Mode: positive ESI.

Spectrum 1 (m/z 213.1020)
dominant at m/z 169.076 [C11H9N2+ (C2H4O lost)], 170.083 [C11H10N2+•], 213.101 [precursor].
intermediate at m/z 80.946, 123.079, 127.974, 155.060 [C10H7N2+ (C3H6O lost)], 198.076.
minor at m/z 70.980, 144.082, 171.093.
Annotation?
C13H13N2O+; most likely C13H12N2O as [M+H]+. No structure assigned. This scan alone may not settle the call. Confidence 0.86. It comes off at 13.3 min.
Ranked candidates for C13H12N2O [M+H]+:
  6-Methoxyharman, COc1ccc2[nH]c3c(C)nccc3c2c1: 30%
  Harmine, COc1ccc2c(c1)[nH]c1c(C)nccc12: 19%
  7-methoxy-1-methyl-5H-pyrido[4,3-b]indole, COc1ccc2c(c1)[nH]c1ccnc(C)c12: 3%
  not listed: 48%

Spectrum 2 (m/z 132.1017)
dominant at m/z 86.096 [C5H12N+ (CH2O2 lost)].
intermediate at m/z 68.934, 69.069, 70.065 [C4H8N+ (C2H6O2 lost)], 88.013, 88.921.
minor at m/z 89.115, 104.028.
What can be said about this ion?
Tentatively Isoleucine, CCC(C)C(N)C(=O)O or a related isomer (C6H13NO2, [M+H]+). Confidence 0.52. It comes off at 13.4 min.
Ranked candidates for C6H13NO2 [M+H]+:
  Isoleucine, CCC(C)C(N)C(=O)O: 52%
  Leucine, CC(C)CC(N)C(=O)O: 7%
  tert-leucine, CC(C)(C)C(N)C(=O)O: 4%
  not listed: 37%

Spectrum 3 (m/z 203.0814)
dominant at m/z 185.071 [C11H9N2O+ (H2O lost)], 203.083 [precursor].
intermediate at m/z 105.045 [C6H5N2+ (C5H6O2 lost)], 130.067, 186.074.
minor at m/z 65.037, 82.028 [C4H4NO+], 91.044, 92.047, 143.074, 143.999, 156.063, 158.079, 184.063.
What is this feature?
[M+H]+ of C11H10N2O2, probably Vasicinone, O=c1c2ccccc2nc2n1CCC2O. Likely class: Diazanaphthalenes. This scan alone may not settle the call. Confidence 0.83. It comes off at 13.4 min.
Ranked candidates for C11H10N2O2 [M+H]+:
  Vasicinone, O=c1c2ccccc2nc2n1CCC2O: 83%
  not listed: 17%

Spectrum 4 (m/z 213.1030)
dominant at m/z 169.077 [C11H9N2+ (C2H4O lost)], 170.084 [C11H10N2+•], 198.078, 213.103 [precursor].
intermediate at m/z 93.044 [C5H5N2+], 98.059 [C5H8NO+], 102.046 [C8H6+•], 140.156, 144.066, 144.080 [C10H10N+ (C3H3NO lost)], 149.099, 155.062, 169.049, 199.087 [C12H11N2O+ (CH2 lost)].
What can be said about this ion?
C13H13N2O+; most likely C13H12N2O as [M+H]+. No structure assigned. This scan alone may not settle the call. Confidence 0.87. It comes off at 13.4 min.
Ranked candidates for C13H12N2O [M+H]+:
  Harmine, COc1ccc2c(c1)[nH]c1c(C)nccc12: 39%
  6-Methoxyharman, COc1ccc2[nH]c3c(C)nccc3c2c1: 9%
  not listed: 52%

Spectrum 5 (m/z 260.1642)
dominant at m/z 159.068 [C10H9NO+•], 260.164 [precursor].
intermediate at m/z 57.069 [C4H9+], 91.055 [C7H7+], 92.062 [C7H8+•], 98.983, 130.066 [C9H8N+], 147.074, 158.061 [C10H8NO+], 162.054, 168.079, 174.960, 186.091 [C12H12NO+ (C4H10O lost)], 186.106.
Identity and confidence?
C16H22NO2+; most likely C16H21NO2 as [M+H]+. No structure assigned. Confidence 0.88. It comes off at 13.4 min.
Ranked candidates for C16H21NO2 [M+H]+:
  2-heptyl-3-hydroxy-3H-quinolin-4-one, CCCCCCCC1=Nc2ccccc2C(=O)C1O: 44%
  2-(1-benzofuran-2-yl)-4-tert-butylmorpholine, CC(C)(C)N1CCOC(c2cc3ccccc3o2)C1: 3%
  4-(2-butoxyethoxy)naphthalen-1-amine, CCCCOCCOc1ccc(N)c2ccccc12: 3%
  not listed: 50%

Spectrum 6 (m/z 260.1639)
dominant at m/z 159.069 [C10H9NO+•], 260.166 [precursor].
intermediate at m/z 57.070 [C4H9+], 64.976, 86.096 [C5H12N+], 144.045 [C9H6NO+], 146.063, 158.059 [C10H8NO+], 160.072, 172.076 [C11H10NO+ (C5H12O lost)], 186.092 [C12H12NO+ (C4H10O lost)].
minor at m/z 122.950, 136.924, 227.112.
Best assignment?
C16H22NO2+; most likely C16H21NO2 as [M+H]+. No structure assigned. Likely class: Quinolines and derivatives. Confidence 0.79. It comes off at 13.4 min.
Ranked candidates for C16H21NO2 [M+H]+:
  2-(7-hydroxyheptyl)-1H-quinolin-4-one, O=c1cc(CCCCCCCO)[nH]c2ccccc12: 19%
  2-heptyl-3-hydroxy-3H-quinolin-4-one, CCCCCCCC1=Nc2ccccc2C(=O)C1O: 4%
  not listed: 77%

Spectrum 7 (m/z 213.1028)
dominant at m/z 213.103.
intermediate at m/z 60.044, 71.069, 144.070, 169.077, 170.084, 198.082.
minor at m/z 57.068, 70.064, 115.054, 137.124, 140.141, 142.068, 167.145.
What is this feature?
C13H13N2O+; most likely C13H12N2O as [M+H]+. No structure assigned. It comes off at 13.5 min.

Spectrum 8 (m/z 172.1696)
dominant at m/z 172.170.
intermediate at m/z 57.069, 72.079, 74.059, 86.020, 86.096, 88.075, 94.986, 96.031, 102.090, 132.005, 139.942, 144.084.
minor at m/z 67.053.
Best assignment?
C10H22NO+; most likely C10H21NO as [M+H]+. No structure assigned. It comes off at 13.5 min.

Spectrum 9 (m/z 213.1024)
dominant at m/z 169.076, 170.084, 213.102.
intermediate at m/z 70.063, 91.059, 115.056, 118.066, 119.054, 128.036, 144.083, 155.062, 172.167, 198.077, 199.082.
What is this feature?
Composition C13H13N2O+; not identified further. This scan alone may not settle the call. It comes off at 13.5 min.

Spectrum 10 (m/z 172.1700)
dominant at m/z 172.170 [precursor].
intermediate at m/z 57.070 [C4H9+], 88.075, 100.078, 102.092 [C5H12NO+ (C5H10 lost)].
minor at m/z 74.061, 85.102 [C6H13+ (C4H9NO lost)], 90.903, 93.069 [C7H9+ (C3H13NO lost)], 104.052, 109.100 [C8H13+ (C2H9NO lost)], 125.964, 131.061, 145.079.
What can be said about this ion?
C10H22NO+; most likely C10H21NO as [M+H]+. No structure assigned. Confidence 0.96. It comes off at 13.5 min.
Ranked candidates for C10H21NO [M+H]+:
  Decanamide, CCCCCCCCCC(N)=O: 31%
  not listed: 69%

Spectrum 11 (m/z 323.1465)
dominant at m/z 323.146 [precursor].
intermediate at m/z 251.126 [C12H20NaO4+ (C3H4O2 lost)].
minor at m/z 101.028, 128.064, 145.086 [C7H13O3+], 149.025.
What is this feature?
Best ion formula, uncertain: C15H24NaO6+. Confidence 0.83. It comes off at 13.5 min.

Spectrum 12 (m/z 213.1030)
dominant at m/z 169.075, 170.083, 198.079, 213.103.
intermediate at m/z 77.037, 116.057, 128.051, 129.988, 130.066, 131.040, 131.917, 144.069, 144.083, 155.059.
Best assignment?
Composition C13H13N2O+; not identified further. This scan alone may not settle the call. It comes off at 13.5 min.

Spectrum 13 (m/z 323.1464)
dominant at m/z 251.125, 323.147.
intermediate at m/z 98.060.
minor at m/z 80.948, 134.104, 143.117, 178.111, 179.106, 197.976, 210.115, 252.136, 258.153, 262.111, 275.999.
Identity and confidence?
Best ion formula, uncertain: C15H24NaO6+. This scan alone may not settle the call. It comes off at 13.5 min.

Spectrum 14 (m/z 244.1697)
dominant at m/z 159.068 [C10H9NO+•], 244.170 [precursor].
intermediate at m/z 120.045 [C7H6NO+], 130.065 [C9H8N+], 144.044 [C9H6NO+ (piece *c1cc(=O)c2ccccc2[nH]1)], 145.054, 172.075.
minor at m/z 70.064, 84.996, 97.996, 160.071, 184.073, 186.090, 199.112 [C14H15O+ (C2H7N lost)].
Which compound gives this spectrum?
[M+H]+ of C16H21NO, probably HHQ, CCCCCCCc1cc(=O)c2ccccc2[nH]1. Likely class: Quinolines and derivatives. Confidence 0.82. It comes off at 13.5 min.
Ranked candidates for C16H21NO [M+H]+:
  HHQ, CCCCCCCc1cc(=O)c2ccccc2[nH]1: 82%
  not listed: 18%

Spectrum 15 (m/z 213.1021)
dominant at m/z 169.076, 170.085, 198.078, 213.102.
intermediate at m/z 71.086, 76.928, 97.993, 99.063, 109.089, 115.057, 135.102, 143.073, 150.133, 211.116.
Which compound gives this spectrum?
C13H13N2O+; most likely C13H12N2O as [M+H]+. No structure assigned. It comes off at 13.5 min.

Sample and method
Sample origin: Pseudomonas aeruginosa
MS platform: timsTOF Pro
Preparation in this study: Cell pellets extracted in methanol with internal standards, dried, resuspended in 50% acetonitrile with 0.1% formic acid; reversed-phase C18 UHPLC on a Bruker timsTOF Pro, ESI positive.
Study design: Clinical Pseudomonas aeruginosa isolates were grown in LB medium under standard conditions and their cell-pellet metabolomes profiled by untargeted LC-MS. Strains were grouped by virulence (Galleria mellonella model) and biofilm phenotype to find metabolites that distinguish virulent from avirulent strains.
Sample: time: grown to OD600 about 2; extract: methanol; material: bacterial cell pellet; medium: LB medium; strain: isolate F2224; method: reversed-phase C18 LC-MS, ESI positive, timsTOF Pro
Title: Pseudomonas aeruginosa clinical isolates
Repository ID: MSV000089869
